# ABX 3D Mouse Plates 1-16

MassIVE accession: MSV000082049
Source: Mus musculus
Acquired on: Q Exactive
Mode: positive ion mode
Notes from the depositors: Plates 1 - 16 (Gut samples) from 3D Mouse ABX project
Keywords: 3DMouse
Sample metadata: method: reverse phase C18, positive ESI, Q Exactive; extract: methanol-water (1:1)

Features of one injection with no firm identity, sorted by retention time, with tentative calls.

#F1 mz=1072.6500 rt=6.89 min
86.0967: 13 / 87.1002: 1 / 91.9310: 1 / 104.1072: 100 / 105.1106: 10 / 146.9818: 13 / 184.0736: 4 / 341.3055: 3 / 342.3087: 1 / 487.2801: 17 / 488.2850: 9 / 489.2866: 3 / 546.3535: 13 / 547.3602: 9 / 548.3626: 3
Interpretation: Small ions: 104.1072 C5H14NO+, 86.0967 C5H12N+. Possible markers: 104.1072 (choline). No formula scored well. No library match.

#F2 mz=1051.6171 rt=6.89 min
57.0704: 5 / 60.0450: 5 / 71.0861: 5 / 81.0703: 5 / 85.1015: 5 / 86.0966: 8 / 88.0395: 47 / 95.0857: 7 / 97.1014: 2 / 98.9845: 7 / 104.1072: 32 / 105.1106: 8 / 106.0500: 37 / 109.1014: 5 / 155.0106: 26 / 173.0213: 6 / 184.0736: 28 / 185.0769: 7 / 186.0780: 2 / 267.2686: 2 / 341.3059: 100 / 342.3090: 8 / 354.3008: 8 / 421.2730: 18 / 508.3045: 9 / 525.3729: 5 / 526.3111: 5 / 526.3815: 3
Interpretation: Tentatively the lipid LPS 18:0 (C24H48NO9P, [2M+H]+). This ion alone may not settle the call. Confidence 0.61.
Peak formulas, by exact mass: 57.0704 = C4H9+ | 60.0450 = C2H6NO+ | 71.0861 = C5H11+ | 81.0703 = C6H9+ | 85.1015 = C6H13+ | 86.0966 = C5H12N+ | 88.0395 = C3H6NO2+ | 95.0857 = C7H11+ | 98.9845 = H4O4P+ | 104.1072 = C5H14NO+ | 106.0500 = C3H8NO3+ | 109.1014 = C8H13+ | 155.0106 = C3H8O5P+ | 173.0213 = C3H10O6P+ | 184.0736 = C5H15NO4P+ | 341.3059 = C21H41O3+ | 354.3008 = C21H40NO3+

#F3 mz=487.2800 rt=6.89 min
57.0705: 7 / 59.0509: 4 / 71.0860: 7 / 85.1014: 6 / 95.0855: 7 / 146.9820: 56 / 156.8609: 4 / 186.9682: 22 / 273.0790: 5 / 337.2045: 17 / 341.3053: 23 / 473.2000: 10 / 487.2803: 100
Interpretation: Tentative composition C23H45NaO7P+. Confidence 0.57.
Peak formulas, by exact mass: 57.0705 = C4H9+ | 71.0860 = C5H11+ | 85.1014 = C6H13+ | 95.0855 = C7H11+ | 146.9820 = C2H5NaO4P+ | 341.3053 = C21H41O3+ | 487.2803 = precursor
Candidates for C23H45O7P [M+Na]+, with the chance of each: CCCCCCCCCCCCCCCCCC(=O)OCC(O)COP1(=O)OCCO1 (in silico) 0.14 | none of these 0.86

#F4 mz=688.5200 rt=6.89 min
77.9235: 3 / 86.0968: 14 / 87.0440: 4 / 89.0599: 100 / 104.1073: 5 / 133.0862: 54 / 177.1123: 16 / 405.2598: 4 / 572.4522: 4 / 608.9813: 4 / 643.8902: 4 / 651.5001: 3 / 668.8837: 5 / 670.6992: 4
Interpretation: C34H74NO12+; most likely C34H70O12 as [M+NH4]+. No structure assigned. Class: Organooxygen compounds. Confidence 0.85.
Peak formulas, by exact mass: 87.0440 = C4H7O2+ | 89.0599 = C4H9O2+ | 133.0862 = C6H13O3+ | 177.1123 = C8H17O4+
Candidates for C34H70O12 [M+NH4]+, with the chance of each: CCCCCCCCCCCCOCCOCCOCCOCCOCCOCCOCCOCCOCCOCCOCCO 0.36 | CCCCCCCCCCC(C)OCCOCCOCCOCCOCCOCCOCCOCCOCCOCCOCCO (in silico) 0.04 | none of these 0.60

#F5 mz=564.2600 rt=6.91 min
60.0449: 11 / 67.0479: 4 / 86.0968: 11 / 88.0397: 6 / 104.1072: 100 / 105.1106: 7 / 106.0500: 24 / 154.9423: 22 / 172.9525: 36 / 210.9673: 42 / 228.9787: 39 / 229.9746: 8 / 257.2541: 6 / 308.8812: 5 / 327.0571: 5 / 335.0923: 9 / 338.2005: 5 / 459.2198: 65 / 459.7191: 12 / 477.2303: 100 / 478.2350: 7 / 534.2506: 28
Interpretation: Precursor loses CH2O to 534.2506. Small ions: 106.0500 C3H8NO3+, 104.1072 C5H14NO+, 88.0397 C3H6NO2+, 86.0968 C5H12N+, 60.0449 C2H6NO+. Possible markers: 104.1072 (choline). No formula scored well. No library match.

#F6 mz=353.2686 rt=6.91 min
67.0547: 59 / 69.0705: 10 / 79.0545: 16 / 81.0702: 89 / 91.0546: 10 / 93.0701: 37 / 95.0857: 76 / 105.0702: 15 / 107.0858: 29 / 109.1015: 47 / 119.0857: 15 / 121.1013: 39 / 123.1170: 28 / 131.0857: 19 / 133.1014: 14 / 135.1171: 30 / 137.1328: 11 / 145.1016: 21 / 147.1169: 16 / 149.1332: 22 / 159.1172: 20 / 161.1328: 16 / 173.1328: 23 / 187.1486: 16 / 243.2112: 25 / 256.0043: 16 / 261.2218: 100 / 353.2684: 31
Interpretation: Tentatively the lipid MG 18:3 (C21H36O4, [M+H]+). Confidence 0.57.
Peak formulas, by exact mass: 67.0547 = C5H7+ | 69.0705 = C5H9+ | 79.0545 = C6H7+ | 81.0702 = C6H9+ | 91.0546 = C7H7+ | 93.0701 = C7H9+ | 95.0857 = C7H11+ | 105.0702 = C8H9+ | 107.0858 = C8H11+ | 109.1015 = C8H13+ | 119.0857 = C9H11+ | 121.1013 = C9H13+ | 123.1170 = C9H15+ | 131.0857 = C10H11+ | 133.1014 = C10H13+ | 135.1171 = C10H15+ | 137.1328 = C10H17+ | 145.1016 = C11H13+ | 147.1169 = C11H15+ | 149.1332 = C11H17+ | 159.1172 = C12H15+ | 161.1328 = C12H17+ | 173.1328 = C13H17+ | 187.1486 = C14H19+ | 243.2112 = C18H27+ | 261.2218 = C18H29O+ (C3H8O3 lost) | 353.2684 = precursor

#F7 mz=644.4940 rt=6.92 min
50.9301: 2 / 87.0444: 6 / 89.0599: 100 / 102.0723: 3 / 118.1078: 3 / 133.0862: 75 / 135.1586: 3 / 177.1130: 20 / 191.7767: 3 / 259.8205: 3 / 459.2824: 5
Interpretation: C32H70NO11+; most likely C32H66O11 as [M+NH4]+. No structure assigned. Class: Organooxygen compounds. Confidence 0.89.
Peak formulas, by exact mass: 87.0444 = C4H7O2+ | 89.0599 = C4H9O2+ | 133.0862 = C6H13O3+ | 177.1130 = C8H17O4+ | 459.2824 = C20H43O11+
Candidates for C32H66O11 [M+NH4]+, with the chance of each: CCCCCCCCCCCCOCCOCCOCCOCCOCCOCCOCCOCCOCCOCCO 0.37 | CC(C)CC(C)CC(CC(C)C)OCCOCCOCCOCCOCCOCCOCCOCCOCCOCCO 0.06 | CCCCCCCCCCC(C)OCCOCCOCCOCCOCCOCCOCCOCCOCCOCCO (in silico) 0.04 | none of these 0.53

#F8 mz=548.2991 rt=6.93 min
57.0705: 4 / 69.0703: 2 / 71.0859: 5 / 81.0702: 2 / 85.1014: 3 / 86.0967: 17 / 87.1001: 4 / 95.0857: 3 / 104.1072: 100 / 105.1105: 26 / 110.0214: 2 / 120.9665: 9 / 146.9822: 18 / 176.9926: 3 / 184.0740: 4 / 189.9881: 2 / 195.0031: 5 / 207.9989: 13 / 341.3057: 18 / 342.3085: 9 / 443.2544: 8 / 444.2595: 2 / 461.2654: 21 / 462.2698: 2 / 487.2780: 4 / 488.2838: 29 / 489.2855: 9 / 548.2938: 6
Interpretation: Tentatively the lipid LPS 18:0 (C24H48NO9P, [M+Na]+). Confidence 0.65.
Peak formulas, by exact mass: 57.0705 = C4H9+ | 71.0859 = C5H11+ | 86.0967 = C5H12N+ | 104.1072 = C5H14NO+ | 146.9822 = C2H5NaO4P+ | 195.0031 = C3H9NaO6P+ | 207.9989 = C3H8NNaO6P+ | 341.3057 = C21H41O3+ | 443.2544 = C21H41NaO6P+ | 548.2938 = precursor
